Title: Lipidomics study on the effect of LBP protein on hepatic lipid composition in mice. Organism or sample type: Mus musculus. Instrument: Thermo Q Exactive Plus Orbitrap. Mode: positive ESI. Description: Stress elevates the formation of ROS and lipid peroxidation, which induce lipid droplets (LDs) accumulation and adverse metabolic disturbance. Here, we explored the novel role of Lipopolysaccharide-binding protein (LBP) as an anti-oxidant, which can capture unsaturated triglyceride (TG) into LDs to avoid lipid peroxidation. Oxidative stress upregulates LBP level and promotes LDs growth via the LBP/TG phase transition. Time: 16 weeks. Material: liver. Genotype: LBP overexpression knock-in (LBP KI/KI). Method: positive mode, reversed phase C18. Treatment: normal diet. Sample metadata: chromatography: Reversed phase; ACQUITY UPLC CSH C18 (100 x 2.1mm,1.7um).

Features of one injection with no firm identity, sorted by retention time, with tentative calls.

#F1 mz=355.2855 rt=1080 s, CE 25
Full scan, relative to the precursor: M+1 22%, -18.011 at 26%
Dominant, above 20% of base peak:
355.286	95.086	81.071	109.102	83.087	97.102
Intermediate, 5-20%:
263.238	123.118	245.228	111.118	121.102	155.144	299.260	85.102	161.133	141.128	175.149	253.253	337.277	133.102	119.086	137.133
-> Likely formula C21H38O4 ([M+H]+, ion C21H39O4+). Confidence 0.91.
Peak formulas, by exact mass: 81.071: C6H9+; 83.087: C6H11+; 85.102: C6H13+; 95.086: C7H11+; 97.102: C7H13+; 109.102: C8H13+; 111.118: C8H15+; 119.086: C9H11+; 121.102: C9H13+; 123.118: C9H15+; 133.102: C10H13+; 137.133: C10H17+; 141.128: C9H17O+; 155.144: C10H19O+; 161.133: C12H17+ (C9H22O4 lost); 175.149: C13H19+ (C8H20O4 lost); 245.228: C18H29+ (C3H10O4 lost); 299.260: C18H35O3+ (C3H4O lost); 337.277: C21H37O3+ (H2O lost); 355.286: C21H39O4+ precursor

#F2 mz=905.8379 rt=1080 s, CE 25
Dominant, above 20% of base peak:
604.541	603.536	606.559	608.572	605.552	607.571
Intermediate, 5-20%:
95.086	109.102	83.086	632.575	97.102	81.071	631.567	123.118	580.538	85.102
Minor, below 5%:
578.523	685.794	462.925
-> Composition C57H110NO6+; not identified further. The selected precursor is its M+1 isotope peak.

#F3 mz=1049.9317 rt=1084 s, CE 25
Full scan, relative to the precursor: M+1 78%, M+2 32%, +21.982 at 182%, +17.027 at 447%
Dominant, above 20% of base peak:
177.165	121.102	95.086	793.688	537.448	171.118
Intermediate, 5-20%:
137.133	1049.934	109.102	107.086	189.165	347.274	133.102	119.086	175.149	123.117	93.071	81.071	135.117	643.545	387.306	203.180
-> Ion formula probably C72H121O4+. This ion alone may not settle the call. Confidence 0.75.
Peak formulas, by exact mass: 81.071: C6H9+; 93.071: C7H9+; 95.086: C7H11+; 107.086: C8H11+; 109.102: C8H13+; 119.086: C9H11+; 121.102: C9H13+; 123.117: C9H15+; 133.102: C10H13+; 135.117: C10H15+; 137.133: C10H17+; 171.118: C13H15+; 175.149: C13H19+; 177.165: C13H21+; 189.165: C14H21+; 1049.934: C72H121O4+ precursor

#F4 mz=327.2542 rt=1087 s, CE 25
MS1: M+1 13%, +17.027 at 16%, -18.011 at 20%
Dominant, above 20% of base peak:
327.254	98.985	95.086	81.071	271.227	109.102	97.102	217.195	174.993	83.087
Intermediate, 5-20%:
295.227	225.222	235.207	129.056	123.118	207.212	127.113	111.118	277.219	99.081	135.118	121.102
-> Composition C19H35O4+; not identified further. This scan alone may not settle the call. Confidence 0.95.
Peak formulas, by exact mass: 81.071: C6H9+; 83.087: C6H11+; 95.086: C7H11+; 97.102: C7H13+; 99.081: C6H11O+; 109.102: C8H13+; 111.118: C8H15+; 121.102: C9H13+; 123.118: C9H15+; 127.113: C8H15O+; 129.056: C6H9O3+ (C13H26O lost); 135.118: C10H15+ (C9H20O4 lost); 207.212: C15H27+ (C4H8O4 lost); 225.222: C15H29O+ (C4H6O3 lost); 235.207: C16H27O+ (C3H8O3 lost); 277.219: C18H29O2+ (CH6O2 lost); 327.254: C19H35O4+ precursor

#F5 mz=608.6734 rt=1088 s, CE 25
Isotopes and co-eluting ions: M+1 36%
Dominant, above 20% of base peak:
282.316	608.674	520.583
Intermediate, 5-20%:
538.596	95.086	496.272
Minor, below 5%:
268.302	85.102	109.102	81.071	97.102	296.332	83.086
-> Composition C41H86NO+; not identified further.

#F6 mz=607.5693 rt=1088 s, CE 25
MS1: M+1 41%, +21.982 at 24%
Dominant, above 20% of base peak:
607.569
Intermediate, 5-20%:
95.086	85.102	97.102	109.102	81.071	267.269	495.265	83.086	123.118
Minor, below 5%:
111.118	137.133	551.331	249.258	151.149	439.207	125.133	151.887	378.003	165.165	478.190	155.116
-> Ion formula probably C39H75O4+.
Peak formulas, by exact mass: 81.071: C6H9+; 83.086: C6H11+; 85.102: C6H13+; 95.086: C7H11+; 97.102: C7H13+; 109.102: C8H13+; 111.118: C8H15+; 123.118: C9H15+; 125.133: C9H17+; 137.133: C10H17+; 151.149: C11H19+; 165.165: C12H21+; 607.569: C39H75O4+ precursor

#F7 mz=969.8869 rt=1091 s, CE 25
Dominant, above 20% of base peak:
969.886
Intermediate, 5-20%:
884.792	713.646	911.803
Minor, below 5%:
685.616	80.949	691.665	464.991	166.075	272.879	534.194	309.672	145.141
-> Composition C61H118NaO6+; not identified further. This scan alone may not settle the call.

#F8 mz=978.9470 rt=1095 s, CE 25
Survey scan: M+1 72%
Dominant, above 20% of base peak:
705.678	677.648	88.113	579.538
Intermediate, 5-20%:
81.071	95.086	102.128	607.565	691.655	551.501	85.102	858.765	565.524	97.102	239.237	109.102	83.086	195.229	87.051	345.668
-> Composition C62H124NO6+; not identified further. Confidence 1.00.
Peak formulas, by exact mass: 81.071: C6H9+; 83.086: C6H11+; 85.102: C6H13+; 95.086: C7H11+; 97.102: C7H13+; 109.102: C8H13+; 565.524: C36H69O4+; 579.538: C37H71O4+; 677.648: C44H85O4+

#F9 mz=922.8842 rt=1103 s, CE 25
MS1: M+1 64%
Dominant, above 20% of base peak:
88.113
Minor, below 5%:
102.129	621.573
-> Ion formula probably C58H116NO6+. Class: Glycerolipids. Confidence 0.73.

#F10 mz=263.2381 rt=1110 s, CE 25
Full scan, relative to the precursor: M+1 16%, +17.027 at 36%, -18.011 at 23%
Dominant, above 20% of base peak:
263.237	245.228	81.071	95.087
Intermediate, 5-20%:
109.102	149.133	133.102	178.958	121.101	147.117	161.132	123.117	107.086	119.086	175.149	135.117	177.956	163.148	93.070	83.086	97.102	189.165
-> Mass differences fit H2O to 245.228. Tentative formulas, best first: C18H31O+ (55% of fragment height). If C18H31O+: peaks explained: 245.228 C18H29+, 189.165 C14H21+, 175.149 C13H19+, 149.133 C11H17+, 135.117 C10H15+, 133.102 C10H13+, 123.117 C9H15+, 121.101 C9H13+, 119.086 C9H11+, 109.102 C8H13+, 107.086 C8H11+, 97.102 C7H13+, 95.087 C7H11+, 93.070 C7H9+, 83.086 C6H11+, 81.071 C6H9+.

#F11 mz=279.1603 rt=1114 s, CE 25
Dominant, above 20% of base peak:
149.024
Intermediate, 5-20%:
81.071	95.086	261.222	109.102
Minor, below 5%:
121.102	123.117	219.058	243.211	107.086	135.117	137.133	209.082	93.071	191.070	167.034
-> Likely formula C16H22O4 ([M+H]+, ion C16H23O4+). Class: Benzene and substituted derivatives. Confidence 1.00. The spectrum may be mixed.
Ranked candidates for C16H22O4 [M+H]+: Dibutyl phthalate, CCCCOC(=O)c1ccccc1C(=O)OCCCC, p=0.30; Diisobutyl phthalate, CC(C)COC(=O)c1ccccc1C(=O)OCC(C)C, p=0.05; Di-tert-butyl phthalate, CC(C)(C)OC(=O)c1ccccc1C(=O)OC(C)(C)C, p=0.04; not listed, p=0.61
Peak formulas, by exact mass: 81.071: C6H9+ (C10H14O4 lost); 95.086: C7H11+ (C9H12O4 lost); 109.102: C8H13+ (C8H10O4 lost); 121.102: C9H13+ (C7H10O4 lost); 123.117: C9H15+ (C7H8O4 lost); 149.024: C8H5O3+ (C8H18O lost)

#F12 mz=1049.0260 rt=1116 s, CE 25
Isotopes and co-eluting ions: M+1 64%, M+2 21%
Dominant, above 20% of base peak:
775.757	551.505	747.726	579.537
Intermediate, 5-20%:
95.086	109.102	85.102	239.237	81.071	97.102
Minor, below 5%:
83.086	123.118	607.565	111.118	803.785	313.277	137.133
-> Ion formula probably C67H134NO6+.

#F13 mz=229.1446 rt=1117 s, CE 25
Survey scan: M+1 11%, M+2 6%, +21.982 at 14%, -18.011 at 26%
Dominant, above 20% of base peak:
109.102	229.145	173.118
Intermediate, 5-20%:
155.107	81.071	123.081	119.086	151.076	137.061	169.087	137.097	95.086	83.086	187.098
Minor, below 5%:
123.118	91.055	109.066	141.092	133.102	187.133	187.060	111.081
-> Likely formula C12H20O4 ([M+H]+, ion C12H21O4+). Confidence 0.75.
Peak formulas, by exact mass: 81.071: C6H9+ (C6H12O4 lost); 83.086: C6H11+ (C6H10O4 lost); 91.055: C7H7+ (C5H14O4 lost); 95.086: C7H11+ (C5H10O4 lost); 109.066: C7H9O+ (C5H12O3 lost); 109.102: C8H13+ (C4H8O4 lost); 119.086: C9H11+ (C3H10O4 lost); 123.081: C8H11O+ (C4H10O3 lost); 123.118: C9H15+ (C3H6O4 lost); 133.102: C10H13+ (C2H8O4 lost); 137.097: C9H13O+ (C3H8O3 lost); 141.092: C8H13O2+ (C4H8O2 lost); 151.076: C9H11O2+ (C3H10O2 lost); 155.107: C9H15O2+ (C3H6O2 lost); 169.087: C9H13O3+ (C3H8O lost); 173.118: C9H17O3+ (C3H4O lost); 187.098: C9H15O4+ (C3H6 lost); 229.145: C12H21O4+ precursor

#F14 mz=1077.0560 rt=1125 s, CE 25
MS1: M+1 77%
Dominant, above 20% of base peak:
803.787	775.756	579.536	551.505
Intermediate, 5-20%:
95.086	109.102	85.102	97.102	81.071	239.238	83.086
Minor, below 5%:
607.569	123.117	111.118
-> By mass alone: 109.102 C8H13+, 97.102 C7H13+, 95.086 C7H11+, 85.102 C6H13+, 83.086 C6H11+, 81.071 C6H9+.

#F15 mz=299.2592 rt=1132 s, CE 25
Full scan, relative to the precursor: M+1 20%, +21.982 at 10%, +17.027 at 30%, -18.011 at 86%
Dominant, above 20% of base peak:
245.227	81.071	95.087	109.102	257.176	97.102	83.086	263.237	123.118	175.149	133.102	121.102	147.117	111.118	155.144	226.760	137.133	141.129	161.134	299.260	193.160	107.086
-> Likely formula C18H34O3 ([M+H]+, ion C18H35O3+). Confidence 0.79.
Ranked candidates for C18H34O3 [M+H]+: FA 18:1+1O, CCCCCCCCC1OC1CCCCCCCC(=O)O, p=0.08; 10-Oxooctadecanoic acid, CCCCCCCCC(=O)CCCCCCCCC(=O)O, p=0.05; 12-Oxooctadecanoic acid, CCCCCCC(=O)CCCCCCCCCCC(=O)O, p=0.04; not listed, p=0.83
Peak formulas, by exact mass: 81.071: C6H9+; 83.086: C6H11+; 95.087: C7H11+; 97.102: C7H13+; 107.086: C8H11+ (C10H24O3 lost); 109.102: C8H13+ (C10H22O3 lost); 111.118: C8H15+ (C10H20O3 lost); 121.102: C9H13+ (C9H22O3 lost); 123.118: C9H15+ (C9H20O3 lost); 133.102: C10H13+ (C8H22O3 lost); 137.133: C10H17+ (C8H18O3 lost); 141.129: C9H17O+ (C9H18O2 lost); 147.117: C11H15+ (C7H20O3 lost); 155.144: C10H19O+ (C8H16O2 lost); 161.134: C12H17+ (C6H18O3 lost); 299.260: C18H35O3+ precursor

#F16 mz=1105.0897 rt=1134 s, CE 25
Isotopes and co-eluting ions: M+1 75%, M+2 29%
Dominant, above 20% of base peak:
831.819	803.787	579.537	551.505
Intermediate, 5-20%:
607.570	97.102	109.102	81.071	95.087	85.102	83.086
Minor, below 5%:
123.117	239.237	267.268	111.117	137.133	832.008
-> By mass alone: 109.102 C8H13+, 97.102 C7H13+, 95.087 C7H11+, 85.102 C6H13+, 83.086 C6H11+, 81.071 C6H9+.

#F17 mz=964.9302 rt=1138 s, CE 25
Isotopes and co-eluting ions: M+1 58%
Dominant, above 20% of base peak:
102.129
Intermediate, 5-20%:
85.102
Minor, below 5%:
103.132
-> By mass alone: 102.129 C6H16N+, 85.102 C6H13+.

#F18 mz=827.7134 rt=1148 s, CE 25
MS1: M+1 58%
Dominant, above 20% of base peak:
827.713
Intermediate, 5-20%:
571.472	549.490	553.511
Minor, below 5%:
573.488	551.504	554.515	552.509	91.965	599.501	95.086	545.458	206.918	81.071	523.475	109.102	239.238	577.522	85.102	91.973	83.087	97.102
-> Composition C51H96NaO6+; not identified further.

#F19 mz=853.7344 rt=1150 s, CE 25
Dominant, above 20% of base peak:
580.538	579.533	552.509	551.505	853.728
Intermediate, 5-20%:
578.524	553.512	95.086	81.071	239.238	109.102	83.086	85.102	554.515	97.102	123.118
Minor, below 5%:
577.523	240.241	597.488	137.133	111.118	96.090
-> By mass alone: 123.118 C9H15+, 109.102 C8H13+, 97.102 C7H13+, 95.086 C7H11+, 85.102 C6H13+, 83.086 C6H11+, 81.071 C6H9+. The spectrum may be mixed.

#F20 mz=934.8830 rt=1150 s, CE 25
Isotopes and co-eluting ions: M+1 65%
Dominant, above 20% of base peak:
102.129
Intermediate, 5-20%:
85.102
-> Ion formula probably C59H116NO6+. Class: Glycerolipids. Confidence 0.72.
Peak formulas, by exact mass: 85.102: C6H13+

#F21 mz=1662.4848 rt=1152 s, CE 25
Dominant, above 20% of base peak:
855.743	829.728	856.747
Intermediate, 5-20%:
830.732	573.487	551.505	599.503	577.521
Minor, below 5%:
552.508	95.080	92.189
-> Composition C106H197O12+; not identified further. This ion alone may not settle the call. Some main peaks are unassigned, so the spectrum may be mixed.

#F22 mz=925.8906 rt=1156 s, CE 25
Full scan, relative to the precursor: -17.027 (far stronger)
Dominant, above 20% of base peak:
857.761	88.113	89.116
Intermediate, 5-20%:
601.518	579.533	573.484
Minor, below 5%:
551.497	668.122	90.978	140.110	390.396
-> Ion formula probably C57H117N2O6+. This ion alone may not settle the call. Some main peaks are unassigned, so the spectrum may be mixed.
